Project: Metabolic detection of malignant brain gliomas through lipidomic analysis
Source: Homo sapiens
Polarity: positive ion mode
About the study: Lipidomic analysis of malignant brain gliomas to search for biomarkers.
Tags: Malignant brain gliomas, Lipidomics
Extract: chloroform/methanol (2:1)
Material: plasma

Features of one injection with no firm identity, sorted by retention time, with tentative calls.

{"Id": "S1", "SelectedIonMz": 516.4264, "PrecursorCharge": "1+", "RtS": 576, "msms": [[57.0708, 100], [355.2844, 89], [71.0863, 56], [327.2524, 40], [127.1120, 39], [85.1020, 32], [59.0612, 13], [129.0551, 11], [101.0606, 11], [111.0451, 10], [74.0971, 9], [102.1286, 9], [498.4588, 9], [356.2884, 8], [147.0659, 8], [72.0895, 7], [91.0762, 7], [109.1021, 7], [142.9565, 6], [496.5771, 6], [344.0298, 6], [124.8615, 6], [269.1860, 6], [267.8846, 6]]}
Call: Likely formula C29H54O6 ([M+NH4]+, ion C29H58NO6+). Likely class: Glycerolipids. Confidence 0.91.
Peaks: 57.0708: C4H9+; 71.0863: C5H11+; 85.1020: C6H13+; 91.0762: C4H11O2+; 101.0606: C5H9O2+; 109.1021: C8H13+; 111.0451: C6H7O2+; 127.1120: C8H15O+; 129.0551: C6H9O3+; 147.0659: C6H11O4+; 355.2844: C21H39O4+ (C8H19NO2 lost)

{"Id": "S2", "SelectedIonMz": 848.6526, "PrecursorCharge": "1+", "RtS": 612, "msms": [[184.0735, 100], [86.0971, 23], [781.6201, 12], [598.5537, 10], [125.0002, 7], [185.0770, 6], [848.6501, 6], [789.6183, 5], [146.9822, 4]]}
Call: Likely formula C50H90NO7P ([M+H]+, ion C50H91NO7P+). Confidence 0.86.
Peaks: 86.0971: C5H12N+; 125.0002: C2H6O4P+; 184.0735: C5H15NO4P+; 781.6201: C49H84NO4P+•; 789.6183: C48H86O6P+ (C2H5NO lost); 848.6501: C50H91NO7P+ (precursor)

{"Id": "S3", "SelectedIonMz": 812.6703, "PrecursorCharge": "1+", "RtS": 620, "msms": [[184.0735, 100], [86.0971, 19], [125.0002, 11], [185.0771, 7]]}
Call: A weak lead: SM 42:3;O2, C47H91N2O6P, [M+H]+. The selected precursor is its M+1 isotope peak. Confidence 0.68.

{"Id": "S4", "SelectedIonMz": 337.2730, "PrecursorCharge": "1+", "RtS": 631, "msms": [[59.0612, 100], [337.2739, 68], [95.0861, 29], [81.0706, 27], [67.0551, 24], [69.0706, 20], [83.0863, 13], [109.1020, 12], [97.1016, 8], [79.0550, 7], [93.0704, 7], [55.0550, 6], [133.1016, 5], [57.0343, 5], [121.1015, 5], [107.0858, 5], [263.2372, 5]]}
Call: Composition C21H37O3+; not identified further. This scan alone may not settle the call. Confidence 0.94.
Peaks: 55.0550: C4H7+; 57.0343: C3H5O+; 67.0551: C5H7+; 69.0706: C5H9+; 79.0550: C6H7+; 81.0706: C6H9+; 83.0863: C6H11+; 93.0704: C7H9+; 95.0861: C7H11+; 97.1016: C7H13+; 107.0858: C8H11+; 109.1020: C8H13+; 121.1015: C9H13+; 133.1016: C10H13+; 263.2372: C18H31O+ (C3H6O2 lost); 337.2739: C21H37O3+ (precursor)

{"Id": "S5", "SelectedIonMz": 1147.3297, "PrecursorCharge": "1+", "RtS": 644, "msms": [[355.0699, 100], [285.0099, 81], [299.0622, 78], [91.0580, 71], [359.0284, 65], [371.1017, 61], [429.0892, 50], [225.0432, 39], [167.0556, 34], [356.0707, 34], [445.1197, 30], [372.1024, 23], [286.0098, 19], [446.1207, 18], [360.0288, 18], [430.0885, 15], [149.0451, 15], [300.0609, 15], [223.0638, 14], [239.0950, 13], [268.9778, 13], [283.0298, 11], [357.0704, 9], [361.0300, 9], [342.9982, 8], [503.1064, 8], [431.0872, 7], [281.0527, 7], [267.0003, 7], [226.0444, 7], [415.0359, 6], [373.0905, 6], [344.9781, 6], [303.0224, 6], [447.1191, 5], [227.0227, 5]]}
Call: Likely siloxane background ion. Confidence 0.95.

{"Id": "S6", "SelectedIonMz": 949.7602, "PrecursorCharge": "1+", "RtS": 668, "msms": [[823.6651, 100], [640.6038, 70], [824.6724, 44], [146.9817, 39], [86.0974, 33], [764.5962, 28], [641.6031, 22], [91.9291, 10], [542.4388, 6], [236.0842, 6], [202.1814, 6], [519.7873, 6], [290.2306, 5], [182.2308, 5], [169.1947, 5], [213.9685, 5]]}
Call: Tentative composition C59H101N2O7+. This ion alone may not settle the call. Confidence 0.83.
Peaks: 86.0974: C5H12N+; 202.1814: C11H24NO2+; 542.4388: C38H56NO+; 640.6038: C43H78NO2+; 764.5962: C49H80O6+•; 823.6651: C56H87O4+ (C3H14N2O3 lost); 824.6724: C56H88O4+•

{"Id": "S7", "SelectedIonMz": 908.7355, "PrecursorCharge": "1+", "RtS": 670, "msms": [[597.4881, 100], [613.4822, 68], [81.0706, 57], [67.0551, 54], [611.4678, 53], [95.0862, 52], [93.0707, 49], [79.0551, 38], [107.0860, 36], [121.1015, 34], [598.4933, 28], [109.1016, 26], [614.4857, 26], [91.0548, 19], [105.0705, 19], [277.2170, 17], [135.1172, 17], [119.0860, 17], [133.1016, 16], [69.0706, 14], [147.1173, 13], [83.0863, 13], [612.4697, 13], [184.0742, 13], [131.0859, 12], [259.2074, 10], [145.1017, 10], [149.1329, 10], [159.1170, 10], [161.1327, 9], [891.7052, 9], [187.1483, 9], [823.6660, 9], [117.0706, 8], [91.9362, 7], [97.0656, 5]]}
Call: Tentative composition C57H98NO7+.
Peaks: 67.0551: C5H7+; 69.0706: C5H9+; 79.0551: C6H7+; 81.0706: C6H9+; 83.0863: C6H11+; 91.0548: C7H7+; 93.0707: C7H9+; 95.0862: C7H11+; 97.0656: C6H9O+; 105.0705: C8H9+; 107.0860: C8H11+; 109.1016: C8H13+; 117.0706: C9H9+; 119.0860: C9H11+; 121.1015: C9H13+; 131.0859: C10H11+; 133.1016: C10H13+; 135.1172: C10H15+; 145.1017: C11H13+; 147.1173: C11H15+; 149.1329: C11H17+; 159.1170: C12H15+; 161.1327: C12H17+; 184.0742: C9H12O4+•; 187.1483: C14H19+; 259.2074: C18H27O+; 277.2170: C18H29O2+; 597.4881: C39H65O4+; 611.4678: C39H63O5+; 613.4822: C39H65O5+; 823.6660: C56H87O4+ (CH11NO3 lost)

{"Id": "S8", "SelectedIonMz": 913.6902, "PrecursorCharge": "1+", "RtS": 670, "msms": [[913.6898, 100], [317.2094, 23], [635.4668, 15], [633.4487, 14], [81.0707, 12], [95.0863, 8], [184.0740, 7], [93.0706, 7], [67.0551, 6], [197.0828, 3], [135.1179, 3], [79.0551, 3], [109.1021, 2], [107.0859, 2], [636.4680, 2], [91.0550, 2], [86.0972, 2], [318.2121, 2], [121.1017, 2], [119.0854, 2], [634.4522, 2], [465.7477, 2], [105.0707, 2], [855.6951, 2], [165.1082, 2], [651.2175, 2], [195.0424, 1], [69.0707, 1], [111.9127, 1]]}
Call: Small ions: 135.1179 C10H15+, 121.1017 C9H13+, 119.0854 C9H11+, 109.1021 C8H13+, 107.0859 C8H11+, 105.0707 C8H9+, 95.0863 C7H11+, 93.0706 C7H9+, 91.0550 C7H7+, 86.0972 C5H12N+, 81.0707 C6H9+, 79.0551 C6H7+, 69.0707 C5H9+, 67.0551 C5H7+. Formula: undetermined. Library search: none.

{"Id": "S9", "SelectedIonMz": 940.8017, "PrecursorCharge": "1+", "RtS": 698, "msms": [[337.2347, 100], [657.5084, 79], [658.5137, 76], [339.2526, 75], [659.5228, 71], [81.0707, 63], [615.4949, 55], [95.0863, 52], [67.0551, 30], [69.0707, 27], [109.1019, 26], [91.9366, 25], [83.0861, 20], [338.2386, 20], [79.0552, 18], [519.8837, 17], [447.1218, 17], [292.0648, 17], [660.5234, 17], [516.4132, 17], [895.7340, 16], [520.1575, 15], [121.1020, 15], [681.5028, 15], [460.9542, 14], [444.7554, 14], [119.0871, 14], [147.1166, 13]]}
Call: Small ions: 147.1166 C11H15+, 121.1020 C9H13+, 109.1019 C8H13+, 95.0863 C7H11+, 83.0861 C6H11+, 81.0707 C6H9+, 79.0552 C6H7+, 69.0707 C5H9+, 67.0551 C5H7+. Formula: undetermined. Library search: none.

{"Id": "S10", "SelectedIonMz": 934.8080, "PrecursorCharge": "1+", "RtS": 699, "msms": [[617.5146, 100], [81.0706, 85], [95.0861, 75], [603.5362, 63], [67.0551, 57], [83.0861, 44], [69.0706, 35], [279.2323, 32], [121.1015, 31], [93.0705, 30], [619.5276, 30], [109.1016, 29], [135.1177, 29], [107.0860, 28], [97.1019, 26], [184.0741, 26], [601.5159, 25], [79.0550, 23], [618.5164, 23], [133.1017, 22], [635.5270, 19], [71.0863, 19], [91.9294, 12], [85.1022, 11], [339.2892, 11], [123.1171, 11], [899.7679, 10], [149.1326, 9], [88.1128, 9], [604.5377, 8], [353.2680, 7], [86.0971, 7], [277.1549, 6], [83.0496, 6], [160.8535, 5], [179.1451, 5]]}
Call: Small ions: 149.1326 C11H17+, 135.1177 C10H15+, 133.1017 C10H13+, 123.1171 C9H15+, 121.1015 C9H13+, 109.1016 C8H13+, 107.0860 C8H11+, 97.1019 C7H13+, 95.0861 C7H11+, 93.0705 C7H9+, 88.1128 C5H14N+, 86.0971 C5H12N+, 85.1022 C6H13+, 83.0861 C6H11+, 83.0496 C5H7O+, 81.0706 C6H9+, 79.0550 C6H7+, 71.0863 C5H11+, 69.0706 C5H9+, 67.0551 C5H7+. Formula: undetermined. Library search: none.

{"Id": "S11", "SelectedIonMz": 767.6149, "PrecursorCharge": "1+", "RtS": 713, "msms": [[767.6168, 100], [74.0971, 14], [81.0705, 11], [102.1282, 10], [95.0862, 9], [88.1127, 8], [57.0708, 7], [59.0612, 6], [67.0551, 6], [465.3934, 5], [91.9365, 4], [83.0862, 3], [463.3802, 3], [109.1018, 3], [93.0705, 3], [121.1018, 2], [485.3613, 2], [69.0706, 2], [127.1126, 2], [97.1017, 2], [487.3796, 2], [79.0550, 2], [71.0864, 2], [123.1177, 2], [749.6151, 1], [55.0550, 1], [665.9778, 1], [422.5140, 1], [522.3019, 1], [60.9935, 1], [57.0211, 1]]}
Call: Composition C47H84NaO6+; not identified further. Likely class: Glycerolipids. This scan alone may not settle the call. Confidence 0.93.
Peaks: 55.0550: C4H7+; 57.0708: C4H9+; 67.0551: C5H7+; 69.0706: C5H9+; 71.0864: C5H11+; 79.0550: C6H7+; 81.0705: C6H9+; 83.0862: C6H11+; 93.0705: C7H9+; 95.0862: C7H11+; 97.1017: C7H13+; 109.1018: C8H13+; 121.1018: C9H13+; 123.1177: C9H15+; 127.1126: C8H15O+; 485.3613: C29H50NaO4+; 767.6168: C47H84NaO6+ (precursor)

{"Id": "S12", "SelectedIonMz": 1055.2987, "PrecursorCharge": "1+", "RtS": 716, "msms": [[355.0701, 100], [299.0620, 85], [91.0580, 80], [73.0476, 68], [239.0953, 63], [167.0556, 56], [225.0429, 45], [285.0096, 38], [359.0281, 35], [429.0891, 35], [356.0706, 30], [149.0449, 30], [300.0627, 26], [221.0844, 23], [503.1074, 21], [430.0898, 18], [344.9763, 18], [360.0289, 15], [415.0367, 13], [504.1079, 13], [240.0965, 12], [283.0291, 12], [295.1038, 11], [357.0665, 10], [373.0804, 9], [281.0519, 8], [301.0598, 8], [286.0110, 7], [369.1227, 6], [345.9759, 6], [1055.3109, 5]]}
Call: Likely siloxane background ion. Confidence 0.95.

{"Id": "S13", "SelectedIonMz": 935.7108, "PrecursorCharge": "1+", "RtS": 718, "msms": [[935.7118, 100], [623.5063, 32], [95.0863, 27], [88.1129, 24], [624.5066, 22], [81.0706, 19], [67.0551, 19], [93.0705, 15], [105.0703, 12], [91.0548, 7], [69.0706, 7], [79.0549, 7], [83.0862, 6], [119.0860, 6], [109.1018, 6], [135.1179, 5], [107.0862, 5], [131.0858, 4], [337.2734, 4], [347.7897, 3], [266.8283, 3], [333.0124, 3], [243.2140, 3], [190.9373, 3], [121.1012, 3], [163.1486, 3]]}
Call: Tentative composition C57H100KO7+.
Peaks: 67.0551: C5H7+; 69.0706: C5H9+; 79.0549: C6H7+; 81.0706: C6H9+; 83.0862: C6H11+; 91.0548: C7H7+; 93.0705: C7H9+; 95.0863: C7H11+; 105.0703: C8H9+; 107.0862: C8H11+; 109.1018: C8H13+; 119.0860: C9H11+; 121.1012: C9H13+; 131.0858: C10H11+; 135.1179: C10H15+; 163.1486: C12H19+; 337.2734: C21H37O3+; 624.5066: C43H69K+•; 935.7118: C57H100KO7+ (precursor)

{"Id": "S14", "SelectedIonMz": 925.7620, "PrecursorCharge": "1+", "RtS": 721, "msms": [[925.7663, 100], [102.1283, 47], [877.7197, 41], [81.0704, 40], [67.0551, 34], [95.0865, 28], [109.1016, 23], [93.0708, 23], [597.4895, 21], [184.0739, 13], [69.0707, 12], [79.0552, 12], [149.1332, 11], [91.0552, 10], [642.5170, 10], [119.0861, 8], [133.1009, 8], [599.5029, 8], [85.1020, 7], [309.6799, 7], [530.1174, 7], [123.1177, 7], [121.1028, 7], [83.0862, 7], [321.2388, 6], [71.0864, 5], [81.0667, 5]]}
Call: Small ions: 149.1332 C11H17+, 133.1009 C10H13+, 123.1177 C9H15+, 119.0861 C9H11+, 109.1016 C8H13+, 102.1283 C6H16N+, 95.0865 C7H11+, 93.0708 C7H9+, 91.0552 C7H7+, 85.1020 C6H13+, 83.0862 C6H11+, 81.0704 C6H9+, 79.0552 C6H7+, 71.0864 C5H11+, 69.0707 C5H9+, 67.0551 C5H7+. Formula: undetermined. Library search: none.

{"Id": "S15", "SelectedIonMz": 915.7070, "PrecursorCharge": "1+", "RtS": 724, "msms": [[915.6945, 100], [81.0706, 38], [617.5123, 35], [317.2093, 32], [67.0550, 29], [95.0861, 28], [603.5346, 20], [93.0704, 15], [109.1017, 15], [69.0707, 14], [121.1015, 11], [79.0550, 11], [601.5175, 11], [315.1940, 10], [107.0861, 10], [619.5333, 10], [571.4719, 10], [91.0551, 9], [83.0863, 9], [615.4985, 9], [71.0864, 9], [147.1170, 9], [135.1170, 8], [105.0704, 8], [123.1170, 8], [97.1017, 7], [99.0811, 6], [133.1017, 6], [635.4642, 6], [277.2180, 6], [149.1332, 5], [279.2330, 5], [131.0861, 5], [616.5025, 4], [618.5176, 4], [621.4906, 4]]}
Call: Likely formula C57H96O7 ([M+Na]+, ion C57H96NaO7+). Confidence 0.76.
Peaks: 67.0550: C5H7+; 69.0707: C5H9+; 71.0864: C5H11+; 79.0550: C6H7+; 81.0706: C6H9+; 83.0863: C6H11+; 91.0551: C7H7+; 93.0704: C7H9+; 95.0861: C7H11+; 97.1017: C7H13+; 99.0811: C6H11O+; 105.0704: C8H9+; 107.0861: C8H11+; 109.1017: C8H13+; 121.1015: C9H13+; 123.1170: C9H15+; 131.0861: C10H11+; 133.1017: C10H13+; 135.1170: C10H15+; 147.1170: C11H15+; 149.1332: C11H17+; 277.2180: C18H29O2+; 279.2330: C18H31O2+; 315.1940: C18H28NaO3+; 317.2093: C18H30NaO3+; 601.5175: C37H70NaO4+; 617.5123: C37H70NaO5+; 635.4642: C39H64NaO5+

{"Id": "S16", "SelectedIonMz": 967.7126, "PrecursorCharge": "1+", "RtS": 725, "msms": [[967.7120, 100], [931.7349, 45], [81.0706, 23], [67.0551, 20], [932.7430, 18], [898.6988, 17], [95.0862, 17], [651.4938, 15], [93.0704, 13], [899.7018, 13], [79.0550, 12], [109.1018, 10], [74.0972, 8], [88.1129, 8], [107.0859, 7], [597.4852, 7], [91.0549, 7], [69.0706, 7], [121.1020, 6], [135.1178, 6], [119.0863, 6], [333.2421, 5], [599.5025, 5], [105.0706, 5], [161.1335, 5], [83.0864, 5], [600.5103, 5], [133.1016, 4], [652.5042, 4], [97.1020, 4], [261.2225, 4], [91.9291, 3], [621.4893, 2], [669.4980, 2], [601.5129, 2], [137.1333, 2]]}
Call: Small ions: 161.1335 C12H17+, 135.1178 C10H15+, 133.1016 C10H13+, 121.1020 C9H13+, 119.0863 C9H11+, 109.1018 C8H13+, 107.0859 C8H11+, 105.0706 C8H9+, 97.1020 C7H13+, 95.0862 C7H11+, 93.0704 C7H9+, 91.0549 C7H7+, 88.1129 C5H14N+, 83.0864 C6H11+, 81.0706 C6H9+, 79.0550 C6H7+, 74.0972 C4H12N+, 69.0706 C5H9+, 67.0551 C5H7+. Formula: undetermined. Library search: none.
